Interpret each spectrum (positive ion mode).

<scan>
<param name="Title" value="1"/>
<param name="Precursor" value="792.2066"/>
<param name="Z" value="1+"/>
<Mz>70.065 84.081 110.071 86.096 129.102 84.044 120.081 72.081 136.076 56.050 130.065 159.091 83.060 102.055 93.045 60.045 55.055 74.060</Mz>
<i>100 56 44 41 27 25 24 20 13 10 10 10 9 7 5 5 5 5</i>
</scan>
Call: By mass alone: 159.091 C10H11N2+, 136.076 C8H10NO+, 130.065 C9H8N+, 110.071 C5H8N3+, 102.055 C4H8NO2+, 93.045 C5H5N2+, 86.096 C5H12N+, 84.081 C5H10N+, 84.044 C4H6NO+, 83.060 C4H7N2+, 72.081 C4H10N+, 70.065 C4H8N+, 60.045 C2H6NO+, 56.050 C3H6N+. Often a marker: 110.071 (histidine immonium), 86.096 (leucine or isoleucine immonium), 84.081 (lysine or pipecolate immonium); isomers are possible. No formula scored well. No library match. Observed at 296 s.

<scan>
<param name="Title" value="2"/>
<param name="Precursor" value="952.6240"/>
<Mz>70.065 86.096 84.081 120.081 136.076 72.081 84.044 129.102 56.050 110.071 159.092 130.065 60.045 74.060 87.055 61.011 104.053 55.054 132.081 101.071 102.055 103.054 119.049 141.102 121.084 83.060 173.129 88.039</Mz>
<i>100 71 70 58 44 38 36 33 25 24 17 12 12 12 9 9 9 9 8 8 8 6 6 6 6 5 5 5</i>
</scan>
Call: By mass alone: 159.092 C10H11N2+, 141.102 C7H13N2O+, 136.076 C8H10NO+, 132.081 C9H10N+, 130.065 C9H8N+, 110.071 C5H8N3+, 103.054 C8H7+, 102.055 C4H8NO2+, 101.071 C4H9N2O+, 87.055 C3H7N2O+, 86.096 C5H12N+, 84.081 C5H10N+, 84.044 C4H6NO+, 74.060 C3H8NO+, 72.081 C4H10N+, 70.065 C4H8N+, 60.045 C2H6NO+, 56.050 C3H6N+, 55.054 C4H7+. Often a marker: 159.092 (tryptophan immonium), 136.076 (tyrosine immonium), 110.071 (histidine immonium); isomers are possible. No formula scored well. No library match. Observed at 298 s.

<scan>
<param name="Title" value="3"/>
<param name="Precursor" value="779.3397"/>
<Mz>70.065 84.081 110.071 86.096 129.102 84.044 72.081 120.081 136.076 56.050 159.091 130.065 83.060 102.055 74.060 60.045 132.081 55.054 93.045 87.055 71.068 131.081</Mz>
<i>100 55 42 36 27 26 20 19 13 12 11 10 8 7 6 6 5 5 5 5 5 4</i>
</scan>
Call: By mass alone: 159.091 C10H11N2+, 136.076 C8H10NO+, 132.081 C9H10N+, 130.065 C9H8N+, 110.071 C5H8N3+, 102.055 C4H8NO2+, 86.096 C5H12N+, 84.081 C5H10N+, 84.044 C4H6NO+, 83.060 C4H7N2+, 74.060 C3H8NO+, 72.081 C4H10N+, 70.065 C4H8N+, 60.045 C2H6NO+, 56.050 C3H6N+, 55.054 C4H7+. Often a marker: 110.071 (histidine immonium), 86.096 (leucine or isoleucine immonium), 84.081 (lysine or pipecolate immonium); isomers are possible. No formula scored well. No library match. Observed at 292 s.

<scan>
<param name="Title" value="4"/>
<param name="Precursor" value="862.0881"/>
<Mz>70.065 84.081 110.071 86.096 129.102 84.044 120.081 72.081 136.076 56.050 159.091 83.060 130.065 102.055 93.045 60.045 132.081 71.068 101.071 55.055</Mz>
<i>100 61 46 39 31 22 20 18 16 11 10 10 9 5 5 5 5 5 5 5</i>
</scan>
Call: By mass alone: 159.091 C10H11N2+, 136.076 C8H10NO+, 130.065 C9H8N+, 110.071 C5H8N3+, 102.055 C4H8NO2+, 93.045 C5H5N2+, 86.096 C5H12N+, 84.081 C5H10N+, 84.044 C4H6NO+, 83.060 C4H7N2+, 72.081 C4H10N+, 70.065 C4H8N+, 60.045 C2H6NO+, 56.050 C3H6N+. Often a marker: 136.076 (tyrosine immonium), 110.071 (histidine immonium), 86.096 (leucine or isoleucine immonium); isomers are possible. No formula scored well. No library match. Observed at 296 s.

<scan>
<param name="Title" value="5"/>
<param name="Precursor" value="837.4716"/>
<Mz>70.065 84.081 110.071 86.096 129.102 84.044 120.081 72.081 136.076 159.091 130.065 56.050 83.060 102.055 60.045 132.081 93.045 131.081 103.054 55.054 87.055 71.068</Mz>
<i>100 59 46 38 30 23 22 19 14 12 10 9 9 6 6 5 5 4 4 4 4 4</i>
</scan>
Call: C42H66N6NaO10+; most likely C21H33N3O5 as [2M+Na]+. No structure assigned. Another ion of the same compound would help confirm this. (p = 0.77). Observed at 294 s.
Peak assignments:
- 159.091 C10H11N2+
- 136.076 C8H10NO+
- 132.081 C9H10N+
- 131.081 C5H11N2O2+
- 130.065 C9H8N+
- 110.071 C5H8N3+
- 103.054 C8H7+
- 102.055 C4H8NO2+
- 93.045 C5H5N2+
- 87.055 C3H7N2O+
- 86.096 C5H12N+
- 84.081 C5H10N+
- 84.044 C4H6NO+
- 83.060 C4H7N2+
- 72.081 C4H10N+
- 70.065 C4H8N+
- 60.045 C2H6NO+
- 56.050 C3H6N+
- 55.054 C4H7+

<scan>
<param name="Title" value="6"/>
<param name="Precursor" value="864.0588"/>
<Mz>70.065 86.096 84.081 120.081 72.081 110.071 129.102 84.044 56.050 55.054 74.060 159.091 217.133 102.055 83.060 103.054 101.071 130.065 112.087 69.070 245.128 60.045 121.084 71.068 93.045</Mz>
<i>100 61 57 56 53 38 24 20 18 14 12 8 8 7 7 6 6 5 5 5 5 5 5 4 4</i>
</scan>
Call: By mass alone: 159.091 C10H11N2+, 130.065 C9H8N+, 112.087 C5H10N3+, 110.071 C5H8N3+, 103.054 C8H7+, 102.055 C4H8NO2+, 101.071 C4H9N2O+, 86.096 C5H12N+, 84.081 C5H10N+, 84.044 C4H6NO+, 83.060 C4H7N2+, 74.060 C3H8NO+, 72.081 C4H10N+, 70.065 C4H8N+, 56.050 C3H6N+, 55.054 C4H7+. Often a marker: 110.071 (histidine immonium), 86.096 (leucine or isoleucine immonium), 84.081 (lysine or pipecolate immonium); isomers are possible. No formula scored well. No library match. Observed at 299 s.

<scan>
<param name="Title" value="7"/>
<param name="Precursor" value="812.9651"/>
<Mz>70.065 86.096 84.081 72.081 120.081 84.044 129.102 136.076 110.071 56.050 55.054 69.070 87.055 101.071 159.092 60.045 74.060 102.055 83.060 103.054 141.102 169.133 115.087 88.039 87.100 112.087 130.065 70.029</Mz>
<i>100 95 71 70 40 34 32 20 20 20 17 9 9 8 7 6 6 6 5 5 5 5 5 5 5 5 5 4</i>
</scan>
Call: By mass alone: 159.092 C10H11N2+, 141.102 C7H13N2O+, 136.076 C8H10NO+, 110.071 C5H8N3+, 103.054 C8H7+, 102.055 C4H8NO2+, 101.071 C4H9N2O+, 87.055 C3H7N2O+, 86.096 C5H12N+, 84.081 C5H10N+, 84.044 C4H6NO+, 83.060 C4H7N2+, 74.060 C3H8NO+, 72.081 C4H10N+, 70.065 C4H8N+, 69.070 C5H9+, 60.045 C2H6NO+, 56.050 C3H6N+, 55.054 C4H7+. Often a marker: 136.076 (tyrosine immonium), 110.071 (histidine immonium), 86.096 (leucine or isoleucine immonium); isomers are possible. No formula scored well. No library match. Observed at 297 s.

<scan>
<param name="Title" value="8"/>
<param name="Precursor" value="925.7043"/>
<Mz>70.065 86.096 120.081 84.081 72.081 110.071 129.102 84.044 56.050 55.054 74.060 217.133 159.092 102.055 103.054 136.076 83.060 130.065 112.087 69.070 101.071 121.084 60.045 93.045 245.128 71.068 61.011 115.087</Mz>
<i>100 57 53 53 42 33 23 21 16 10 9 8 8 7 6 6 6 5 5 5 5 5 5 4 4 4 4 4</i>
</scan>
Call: By mass alone: 159.092 C10H11N2+, 136.076 C8H10NO+, 130.065 C9H8N+, 110.071 C5H8N3+, 103.054 C8H7+, 102.055 C4H8NO2+, 86.096 C5H12N+, 84.081 C5H10N+, 84.044 C4H6NO+, 83.060 C4H7N2+, 74.060 C3H8NO+, 72.081 C4H10N+, 70.065 C4H8N+, 56.050 C3H6N+, 55.054 C4H7+. Often a marker: 110.071 (histidine immonium), 86.096 (leucine or isoleucine immonium), 84.081 (lysine or pipecolate immonium); isomers are possible. No formula scored well. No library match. Observed at 298 s.

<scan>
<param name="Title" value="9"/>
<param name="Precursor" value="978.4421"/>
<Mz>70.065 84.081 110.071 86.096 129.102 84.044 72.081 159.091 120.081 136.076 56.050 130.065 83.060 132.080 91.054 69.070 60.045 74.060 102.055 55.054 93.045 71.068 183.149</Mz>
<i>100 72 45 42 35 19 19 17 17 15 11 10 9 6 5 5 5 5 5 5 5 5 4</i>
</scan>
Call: By mass alone: 159.091 C10H11N2+, 136.076 C8H10NO+, 132.080 C9H10N+, 130.065 C9H8N+, 110.071 C5H8N3+, 91.054 C7H7+, 86.096 C5H12N+, 84.081 C5H10N+, 84.044 C4H6NO+, 83.060 C4H7N2+, 72.081 C4H10N+, 70.065 C4H8N+, 69.070 C5H9+, 60.045 C2H6NO+, 56.050 C3H6N+. Often a marker: 159.091 (tryptophan immonium), 136.076 (tyrosine immonium), 110.071 (histidine immonium); isomers are possible. No formula scored well. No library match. Observed at 297 s.

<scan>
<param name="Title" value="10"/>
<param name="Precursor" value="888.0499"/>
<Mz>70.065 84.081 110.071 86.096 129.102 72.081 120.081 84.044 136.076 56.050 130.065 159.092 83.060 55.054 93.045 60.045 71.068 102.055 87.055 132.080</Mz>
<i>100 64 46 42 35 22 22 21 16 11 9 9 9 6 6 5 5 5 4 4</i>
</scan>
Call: By mass alone: 159.092 C10H11N2+, 136.076 C8H10NO+, 130.065 C9H8N+, 110.071 C5H8N3+, 93.045 C5H5N2+, 86.096 C5H12N+, 84.081 C5H10N+, 84.044 C4H6NO+, 83.060 C4H7N2+, 72.081 C4H10N+, 70.065 C4H8N+, 60.045 C2H6NO+, 56.050 C3H6N+, 55.054 C4H7+. Often a marker: 136.076 (tyrosine immonium), 110.071 (histidine immonium), 86.096 (leucine or isoleucine immonium); isomers are possible. No formula scored well. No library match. Observed at 295 s.

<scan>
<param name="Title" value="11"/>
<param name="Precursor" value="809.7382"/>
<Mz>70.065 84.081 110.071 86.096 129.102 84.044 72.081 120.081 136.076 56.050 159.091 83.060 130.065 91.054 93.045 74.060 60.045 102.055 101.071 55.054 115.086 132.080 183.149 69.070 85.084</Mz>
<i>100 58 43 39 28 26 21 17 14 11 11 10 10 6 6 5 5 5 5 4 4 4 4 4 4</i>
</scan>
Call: By mass alone: 159.091 C10H11N2+, 136.076 C8H10NO+, 130.065 C9H8N+, 110.071 C5H8N3+, 102.055 C4H8NO2+, 93.045 C5H5N2+, 91.054 C7H7+, 86.096 C5H12N+, 84.081 C5H10N+, 84.044 C4H6NO+, 83.060 C4H7N2+, 74.060 C3H8NO+, 72.081 C4H10N+, 70.065 C4H8N+, 60.045 C2H6NO+, 56.050 C3H6N+. Often a marker: 110.071 (histidine immonium), 86.096 (leucine or isoleucine immonium), 84.081 (lysine or pipecolate immonium); isomers are possible. No formula scored well. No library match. Observed at 293 s.

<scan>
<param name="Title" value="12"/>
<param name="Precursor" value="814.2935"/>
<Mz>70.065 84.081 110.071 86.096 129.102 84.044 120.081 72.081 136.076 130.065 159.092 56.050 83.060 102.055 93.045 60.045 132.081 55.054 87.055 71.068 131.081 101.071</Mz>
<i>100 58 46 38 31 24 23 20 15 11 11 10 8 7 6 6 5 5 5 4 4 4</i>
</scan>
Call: By mass alone: 159.092 C10H11N2+, 136.076 C8H10NO+, 132.081 C9H10N+, 130.065 C9H8N+, 110.071 C5H8N3+, 102.055 C4H8NO2+, 93.045 C5H5N2+, 86.096 C5H12N+, 84.081 C5H10N+, 84.044 C4H6NO+, 83.060 C4H7N2+, 72.081 C4H10N+, 70.065 C4H8N+, 60.045 C2H6NO+, 56.050 C3H6N+. Often a marker: 110.071 (histidine immonium), 86.096 (leucine or isoleucine immonium), 84.081 (lysine or pipecolate immonium); isomers are possible. No formula scored well. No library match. Observed at 294 s.

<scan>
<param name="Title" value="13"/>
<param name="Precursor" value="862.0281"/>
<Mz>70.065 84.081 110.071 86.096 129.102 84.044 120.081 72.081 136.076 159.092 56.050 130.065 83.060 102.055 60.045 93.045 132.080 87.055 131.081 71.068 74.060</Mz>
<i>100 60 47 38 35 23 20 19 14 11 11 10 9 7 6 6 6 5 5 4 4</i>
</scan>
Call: By mass alone: 159.092 C10H11N2+, 136.076 C8H10NO+, 132.080 C9H10N+, 130.065 C9H8N+, 110.071 C5H8N3+, 102.055 C4H8NO2+, 93.045 C5H5N2+, 86.096 C5H12N+, 84.081 C5H10N+, 84.044 C4H6NO+, 83.060 C4H7N2+, 72.081 C4H10N+, 70.065 C4H8N+, 60.045 C2H6NO+, 56.050 C3H6N+. Often a marker: 110.071 (histidine immonium), 86.096 (leucine or isoleucine immonium), 84.081 (lysine or pipecolate immonium); isomers are possible. No formula scored well. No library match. Observed at 294 s.

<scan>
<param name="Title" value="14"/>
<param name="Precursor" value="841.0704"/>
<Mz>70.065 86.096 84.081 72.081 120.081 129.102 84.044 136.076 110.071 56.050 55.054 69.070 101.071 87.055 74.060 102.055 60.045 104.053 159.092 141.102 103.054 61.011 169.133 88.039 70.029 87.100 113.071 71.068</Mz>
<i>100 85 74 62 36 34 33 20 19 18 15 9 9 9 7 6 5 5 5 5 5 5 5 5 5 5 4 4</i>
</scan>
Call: By mass alone: 159.092 C10H11N2+, 141.102 C7H13N2O+, 136.076 C8H10NO+, 110.071 C5H8N3+, 103.054 C8H7+, 102.055 C4H8NO2+, 101.071 C4H9N2O+, 87.055 C3H7N2O+, 86.096 C5H12N+, 84.081 C5H10N+, 84.044 C4H6NO+, 74.060 C3H8NO+, 72.081 C4H10N+, 70.065 C4H8N+, 69.070 C5H9+, 60.045 C2H6NO+, 56.050 C3H6N+, 55.054 C4H7+. Often a marker: 136.076 (tyrosine immonium), 110.071 (histidine immonium), 86.096 (leucine or isoleucine immonium); isomers are possible. No formula scored well. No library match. Observed at 295 s.

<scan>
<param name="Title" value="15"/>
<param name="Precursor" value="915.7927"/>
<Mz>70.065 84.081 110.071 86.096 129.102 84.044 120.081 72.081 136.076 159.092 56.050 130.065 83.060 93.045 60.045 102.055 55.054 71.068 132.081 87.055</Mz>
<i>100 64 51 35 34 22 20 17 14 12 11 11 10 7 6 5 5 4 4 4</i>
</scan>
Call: By mass alone: 159.092 C10H11N2+, 136.076 C8H10NO+, 130.065 C9H8N+, 110.071 C5H8N3+, 102.055 C4H8NO2+, 93.045 C5H5N2+, 86.096 C5H12N+, 84.081 C5H10N+, 84.044 C4H6NO+, 83.060 C4H7N2+, 72.081 C4H10N+, 70.065 C4H8N+, 60.045 C2H6NO+, 56.050 C3H6N+. Often a marker: 110.071 (histidine immonium), 86.096 (leucine or isoleucine immonium), 84.081 (lysine or pipecolate immonium); isomers are possible. No formula scored well. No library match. Observed at 292 s.

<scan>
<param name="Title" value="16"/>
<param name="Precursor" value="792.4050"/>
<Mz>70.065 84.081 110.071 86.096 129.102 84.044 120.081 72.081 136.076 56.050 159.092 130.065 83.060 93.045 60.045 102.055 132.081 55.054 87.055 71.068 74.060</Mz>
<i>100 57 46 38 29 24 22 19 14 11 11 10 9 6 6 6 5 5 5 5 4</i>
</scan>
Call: By mass alone: 159.092 C10H11N2+, 136.076 C8H10NO+, 132.081 C9H10N+, 130.065 C9H8N+, 110.071 C5H8N3+, 102.055 C4H8NO2+, 93.045 C5H5N2+, 86.096 C5H12N+, 84.081 C5H10N+, 84.044 C4H6NO+, 83.060 C4H7N2+, 72.081 C4H10N+, 70.065 C4H8N+, 60.045 C2H6NO+, 56.050 C3H6N+, 55.054 C4H7+. Often a marker: 110.071 (histidine immonium), 86.096 (leucine or isoleucine immonium), 84.081 (lysine or pipecolate immonium); isomers are possible. No formula scored well. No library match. Observed at 294 s.

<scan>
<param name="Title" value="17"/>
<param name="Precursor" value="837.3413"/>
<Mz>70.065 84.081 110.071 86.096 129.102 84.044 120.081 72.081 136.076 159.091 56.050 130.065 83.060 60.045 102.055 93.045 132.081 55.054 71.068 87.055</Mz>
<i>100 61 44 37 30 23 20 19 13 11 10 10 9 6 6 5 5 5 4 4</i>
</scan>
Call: By mass alone: 159.091 C10H11N2+, 136.076 C8H10NO+, 130.065 C9H8N+, 110.071 C5H8N3+, 102.055 C4H8NO2+, 93.045 C5H5N2+, 86.096 C5H12N+, 84.081 C5H10N+, 84.044 C4H6NO+, 83.060 C4H7N2+, 72.081 C4H10N+, 70.065 C4H8N+, 60.045 C2H6NO+, 56.050 C3H6N+. Often a marker: 110.071 (histidine immonium), 86.096 (leucine or isoleucine immonium), 84.081 (lysine or pipecolate immonium); isomers are possible. No formula scored well. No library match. Observed at 296 s.

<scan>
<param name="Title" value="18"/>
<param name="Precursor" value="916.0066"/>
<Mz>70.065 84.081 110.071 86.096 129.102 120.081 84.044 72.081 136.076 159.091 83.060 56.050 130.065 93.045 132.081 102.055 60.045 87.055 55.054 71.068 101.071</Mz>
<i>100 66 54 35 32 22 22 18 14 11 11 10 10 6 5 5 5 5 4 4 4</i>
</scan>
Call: By mass alone: 159.091 C10H11N2+, 136.076 C8H10NO+, 132.081 C9H10N+, 130.065 C9H8N+, 110.071 C5H8N3+, 102.055 C4H8NO2+, 93.045 C5H5N2+, 86.096 C5H12N+, 84.081 C5H10N+, 84.044 C4H6NO+, 83.060 C4H7N2+, 72.081 C4H10N+, 70.065 C4H8N+, 60.045 C2H6NO+, 56.050 C3H6N+. Often a marker: 110.071 (histidine immonium), 86.096 (leucine or isoleucine immonium), 84.081 (lysine or pipecolate immonium); isomers are possible. No formula scored well. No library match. Observed at 292 s.

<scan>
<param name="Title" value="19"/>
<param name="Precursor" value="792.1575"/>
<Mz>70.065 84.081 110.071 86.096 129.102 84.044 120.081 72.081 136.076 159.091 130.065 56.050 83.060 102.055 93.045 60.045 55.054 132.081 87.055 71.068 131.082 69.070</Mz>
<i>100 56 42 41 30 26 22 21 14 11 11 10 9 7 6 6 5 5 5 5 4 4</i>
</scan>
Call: By mass alone: 159.091 C10H11N2+, 136.076 C8H10NO+, 132.081 C9H10N+, 130.065 C9H8N+, 110.071 C5H8N3+, 102.055 C4H8NO2+, 93.045 C5H5N2+, 86.096 C5H12N+, 84.081 C5H10N+, 84.044 C4H6NO+, 83.060 C4H7N2+, 72.081 C4H10N+, 70.065 C4H8N+, 60.045 C2H6NO+, 56.050 C3H6N+, 55.054 C4H7+. Often a marker: 110.071 (histidine immonium), 86.096 (leucine or isoleucine immonium), 84.081 (lysine or pipecolate immonium); isomers are possible. No formula scored well. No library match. Observed at 297 s.

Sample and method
Organism or sample type: Mus musculus
Mass spectrometer: Q Exactive
Genotype: wild type
Extract: 70% methanol
Material: liver
Title: BAAT knockout mouse metabolome
